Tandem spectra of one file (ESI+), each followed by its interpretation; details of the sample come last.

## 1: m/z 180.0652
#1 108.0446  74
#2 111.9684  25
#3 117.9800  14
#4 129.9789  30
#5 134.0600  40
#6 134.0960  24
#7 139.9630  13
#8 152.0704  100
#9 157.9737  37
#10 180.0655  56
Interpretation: Best ion formula, uncertain: C9H10NO3+. This spectrum alone may not be enough to confirm it. (p = 0.83). RT 65 s.
Assigned peaks: 108.0446 = C6H6NO+ (loss of C3H4O2); 134.0600 = C8H8NO+ (loss of CH2O2); 152.0704 = C8H10NO2+ (loss of CO); 180.0655 = precursor
Possible structures for C9H9NO3 [M+H]+ (probability): Hippuric acid, O=C(O)CNC(=O)c1ccccc1 9%; CC1C(=O)OCc2ccc(C=O)n21 7%; N-(3,4-dihydroxyphenyl)prop-2-enamide, C=CC(=O)Nc1ccc(O)c(O)c1 3%; not listed 81%

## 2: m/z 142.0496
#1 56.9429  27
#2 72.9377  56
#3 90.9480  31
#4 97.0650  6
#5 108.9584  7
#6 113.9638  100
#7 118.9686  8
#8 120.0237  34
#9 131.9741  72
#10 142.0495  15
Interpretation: Best ion formula, uncertain: C6H8NO3+. This spectrum alone may not be enough to confirm it. Some main peaks are unassigned, so the spectrum may be mixed. RT 58 s.

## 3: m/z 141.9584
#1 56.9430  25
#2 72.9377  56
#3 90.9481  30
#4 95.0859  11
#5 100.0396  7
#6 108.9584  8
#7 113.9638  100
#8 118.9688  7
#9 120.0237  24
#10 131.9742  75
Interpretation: Reads as inorganic or metal-containing ion. (p = 0.80). RT 64 s.

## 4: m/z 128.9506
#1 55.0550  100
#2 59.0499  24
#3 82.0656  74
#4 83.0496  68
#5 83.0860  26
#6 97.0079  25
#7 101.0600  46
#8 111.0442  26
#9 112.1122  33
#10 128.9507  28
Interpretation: Unknown. RT 65 s.

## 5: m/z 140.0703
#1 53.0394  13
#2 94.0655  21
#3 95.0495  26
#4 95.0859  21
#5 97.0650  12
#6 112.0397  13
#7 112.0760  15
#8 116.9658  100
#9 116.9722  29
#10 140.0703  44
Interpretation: Ion C7H10NO2+, likely [M+H]+ of C7H9NO2; structure open. RT 57 s.

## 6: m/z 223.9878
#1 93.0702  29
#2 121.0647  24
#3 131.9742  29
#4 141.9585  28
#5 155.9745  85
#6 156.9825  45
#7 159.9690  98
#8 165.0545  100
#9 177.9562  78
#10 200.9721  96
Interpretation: No confident match or formula. RT 59 s.

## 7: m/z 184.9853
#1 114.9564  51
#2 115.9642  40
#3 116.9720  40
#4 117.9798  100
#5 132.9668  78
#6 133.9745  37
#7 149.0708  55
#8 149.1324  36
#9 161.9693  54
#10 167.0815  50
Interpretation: Unassigned. RT 63 s.

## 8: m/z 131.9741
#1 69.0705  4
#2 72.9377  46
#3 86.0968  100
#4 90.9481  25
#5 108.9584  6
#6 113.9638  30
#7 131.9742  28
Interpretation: Probably not a sample metabolite as such: iron adduct ion, FeC2H6NO2+. (p = 0.97). RT 66 s.

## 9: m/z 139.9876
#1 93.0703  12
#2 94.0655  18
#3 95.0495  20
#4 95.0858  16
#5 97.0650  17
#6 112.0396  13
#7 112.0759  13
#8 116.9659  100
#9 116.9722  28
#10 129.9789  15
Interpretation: No annotation. RT 57 s.

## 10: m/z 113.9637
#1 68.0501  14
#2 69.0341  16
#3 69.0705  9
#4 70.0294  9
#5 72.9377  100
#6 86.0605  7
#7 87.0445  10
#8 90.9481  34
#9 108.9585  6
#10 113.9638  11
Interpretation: Probably not a sample metabolite as such: iron adduct ion, FeC2H4NO+. (p = 0.97). RT 64 s.

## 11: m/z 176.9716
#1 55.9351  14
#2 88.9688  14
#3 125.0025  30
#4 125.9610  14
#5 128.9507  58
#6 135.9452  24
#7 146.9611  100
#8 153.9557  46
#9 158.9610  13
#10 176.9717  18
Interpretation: Reads as inorganic or metal-containing ion. (p = 0.80). RT 60 s.

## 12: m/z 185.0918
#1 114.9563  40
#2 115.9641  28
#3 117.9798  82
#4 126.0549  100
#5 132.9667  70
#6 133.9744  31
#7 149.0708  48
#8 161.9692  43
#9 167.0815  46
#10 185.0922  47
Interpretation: Ion formula C8H13N2O3+; adduct and structure open. RT 57 s.

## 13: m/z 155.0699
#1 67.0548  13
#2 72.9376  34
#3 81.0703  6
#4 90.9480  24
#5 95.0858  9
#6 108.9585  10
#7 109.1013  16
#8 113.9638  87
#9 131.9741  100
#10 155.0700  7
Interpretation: Ion formula C8H11O3+; adduct and structure open. Possibly formed in the source. Some main peaks are unassigned, so the spectrum may be mixed. RT 57 s.

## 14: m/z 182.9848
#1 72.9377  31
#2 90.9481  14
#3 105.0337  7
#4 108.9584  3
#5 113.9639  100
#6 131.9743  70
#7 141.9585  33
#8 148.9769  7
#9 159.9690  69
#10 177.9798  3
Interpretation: Reads as inorganic or metal-containing ion. (p = 0.80). RT 63 s.

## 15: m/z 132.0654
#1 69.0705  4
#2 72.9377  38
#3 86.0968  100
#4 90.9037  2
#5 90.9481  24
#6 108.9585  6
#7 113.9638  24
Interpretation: Best ion formula, uncertain: C5H10NO3+. This spectrum alone may not be enough to confirm it. Some main peaks are unassigned, so the spectrum may be mixed. RT 64 s.

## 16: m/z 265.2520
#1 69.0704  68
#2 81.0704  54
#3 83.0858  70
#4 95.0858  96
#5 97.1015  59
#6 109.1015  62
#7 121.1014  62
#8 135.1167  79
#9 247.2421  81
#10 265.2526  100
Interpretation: Ion formula C18H33O+; adduct and structure open. (p = 1.00). RT 62 s.
Assigned peaks: 69.0704 = C5H9+; 81.0704 = C6H9+; 83.0858 = C6H11+; 95.0858 = C7H11+; 97.1015 = C7H13+; 109.1015 = C8H13+; 121.1014 = C9H13+; 135.1167 = C10H15+; 247.2421 = C18H31+ (loss of H2O); 265.2526 = precursor

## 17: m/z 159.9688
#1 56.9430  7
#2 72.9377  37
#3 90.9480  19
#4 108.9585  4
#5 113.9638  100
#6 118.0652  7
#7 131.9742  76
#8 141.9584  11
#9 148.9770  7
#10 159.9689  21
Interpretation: Reads as inorganic or metal-containing ion. (p = 0.80). RT 58 s.

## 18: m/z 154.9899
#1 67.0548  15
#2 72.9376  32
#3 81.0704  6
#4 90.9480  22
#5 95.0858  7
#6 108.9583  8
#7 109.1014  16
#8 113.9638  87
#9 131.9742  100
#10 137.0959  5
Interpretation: Reads as inorganic or metal-containing ion. (p = 0.80). RT 61 s.

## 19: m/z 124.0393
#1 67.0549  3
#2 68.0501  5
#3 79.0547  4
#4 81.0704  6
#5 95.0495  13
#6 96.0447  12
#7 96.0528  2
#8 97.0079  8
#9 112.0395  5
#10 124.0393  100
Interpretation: Ion formula C6H6NO2+; adduct and structure open. Possibly formed in the source. RT 60 s.

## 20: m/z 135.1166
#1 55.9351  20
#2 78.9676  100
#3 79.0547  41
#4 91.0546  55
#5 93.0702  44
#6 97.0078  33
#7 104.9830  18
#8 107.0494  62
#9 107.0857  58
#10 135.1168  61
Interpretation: Ion formula C10H15+; adduct and structure open. RT 59 s.

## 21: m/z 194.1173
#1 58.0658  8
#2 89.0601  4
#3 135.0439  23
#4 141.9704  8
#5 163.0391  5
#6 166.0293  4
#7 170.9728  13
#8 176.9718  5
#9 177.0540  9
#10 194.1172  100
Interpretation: Ion C11H16NO2+, likely [M+H]+ of C11H15NO2; structure open. RT 62 s.

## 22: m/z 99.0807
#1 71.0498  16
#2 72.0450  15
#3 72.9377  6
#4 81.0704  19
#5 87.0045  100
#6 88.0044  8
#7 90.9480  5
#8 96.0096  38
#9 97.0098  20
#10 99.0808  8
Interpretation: Ion formula C6H11O+; adduct and structure open. Some main peaks are unassigned, so the spectrum may be mixed. RT 64 s.

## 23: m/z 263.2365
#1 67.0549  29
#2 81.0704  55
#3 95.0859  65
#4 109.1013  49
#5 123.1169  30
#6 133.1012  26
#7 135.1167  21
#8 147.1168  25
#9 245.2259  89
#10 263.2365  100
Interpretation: Ion formula C18H31O+; adduct and structure open. (p = 1.00). RT 63 s.
Assigned peaks: 67.0549 = C5H7+; 81.0704 = C6H9+; 95.0859 = C7H11+; 109.1013 = C8H13+; 123.1169 = C9H15+; 133.1012 = C10H13+; 135.1167 = C10H15+; 147.1168 = C11H15+; 245.2259 = C18H29+ (loss of H2O); 263.2365 = precursor

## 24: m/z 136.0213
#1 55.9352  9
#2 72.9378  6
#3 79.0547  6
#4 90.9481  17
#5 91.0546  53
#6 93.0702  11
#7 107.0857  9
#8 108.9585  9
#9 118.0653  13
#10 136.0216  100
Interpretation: Best ion formula, uncertain: C7H6NS+. This spectrum alone may not be enough to confirm it. RT 63 s.

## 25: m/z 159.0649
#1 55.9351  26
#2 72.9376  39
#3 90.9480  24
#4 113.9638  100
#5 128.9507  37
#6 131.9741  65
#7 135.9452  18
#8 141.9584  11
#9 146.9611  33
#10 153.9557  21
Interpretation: Best ion formula, uncertain: C7H11O4+. This spectrum alone may not be enough to confirm it. Some main peaks are unassigned, so the spectrum may be mixed. RT 65 s.

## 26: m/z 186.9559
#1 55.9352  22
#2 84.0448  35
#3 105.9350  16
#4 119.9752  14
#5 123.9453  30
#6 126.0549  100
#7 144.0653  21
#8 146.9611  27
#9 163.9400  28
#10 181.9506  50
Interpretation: Probably not a sample metabolite as such: iron adduct ion, FeC4H5NO4+. (p = 0.87). RT 59 s.

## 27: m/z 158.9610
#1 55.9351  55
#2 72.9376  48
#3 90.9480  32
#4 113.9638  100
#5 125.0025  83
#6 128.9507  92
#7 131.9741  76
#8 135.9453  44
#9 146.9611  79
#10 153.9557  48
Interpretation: Reads as inorganic or metal-containing ion. (p = 0.80). RT 58 s.

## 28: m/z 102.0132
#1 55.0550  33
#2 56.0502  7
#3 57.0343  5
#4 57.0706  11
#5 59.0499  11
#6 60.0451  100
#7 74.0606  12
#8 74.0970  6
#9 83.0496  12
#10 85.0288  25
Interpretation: Unknown. RT 58 s.

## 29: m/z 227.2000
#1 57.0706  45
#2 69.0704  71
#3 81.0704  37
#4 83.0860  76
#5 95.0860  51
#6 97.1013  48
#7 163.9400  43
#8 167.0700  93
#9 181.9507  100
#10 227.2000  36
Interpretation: By mass alone: 97.1013 C7H13+, 95.0860 C7H11+, 83.0860 C6H11+. RT 65 s.

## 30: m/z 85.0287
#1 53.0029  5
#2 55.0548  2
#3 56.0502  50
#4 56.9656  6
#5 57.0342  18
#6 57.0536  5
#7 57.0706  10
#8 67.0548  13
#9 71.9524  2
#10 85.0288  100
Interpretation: Best ion formula, uncertain: C4H5O2+. RT 57 s.

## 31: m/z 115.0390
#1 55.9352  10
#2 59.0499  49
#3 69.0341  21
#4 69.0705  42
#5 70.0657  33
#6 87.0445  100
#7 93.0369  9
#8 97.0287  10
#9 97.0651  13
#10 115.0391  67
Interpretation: Mass differences fit CO to 87.0445, CH2O2 to 69.0341. By mass alone: 97.0287 C5H5O2+, 87.0445 C4H7O2+. RT 64 s.

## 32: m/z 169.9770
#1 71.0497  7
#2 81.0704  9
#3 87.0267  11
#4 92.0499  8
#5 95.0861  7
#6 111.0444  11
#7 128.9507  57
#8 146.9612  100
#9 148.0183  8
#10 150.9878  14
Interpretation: Probably not a sample metabolite as such: iron adduct ion, FeC4H6N2O2+. (p = 0.77). RT 65 s.

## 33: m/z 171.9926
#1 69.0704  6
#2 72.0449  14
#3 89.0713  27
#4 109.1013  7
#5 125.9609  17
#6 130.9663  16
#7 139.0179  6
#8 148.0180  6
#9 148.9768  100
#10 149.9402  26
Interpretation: Reads as inorganic or metal-containing ion. (p = 0.80). RT 65 s.

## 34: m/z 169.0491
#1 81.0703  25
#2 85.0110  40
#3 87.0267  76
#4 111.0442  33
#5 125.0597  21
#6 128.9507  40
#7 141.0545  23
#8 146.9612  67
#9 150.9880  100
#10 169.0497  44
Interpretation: Mass differences fit CO to 141.0545, CO2 to 125.0597. By mass alone: 141.0545 C7H9O3+, 125.0597 C7H9O2+, 111.0442 C6H7O2+, 81.0703 C6H9+. RT 59 s.

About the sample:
Sample origin: Mus musculus
Study design: Study of the effect of hyperoside (hyperin) on lipid metabolism in high-fat diet fed mice, using a multi-omics strategy including metabolomics, transcriptomics and gut flora analysis.
Treatment: high-fat diet
Dataset: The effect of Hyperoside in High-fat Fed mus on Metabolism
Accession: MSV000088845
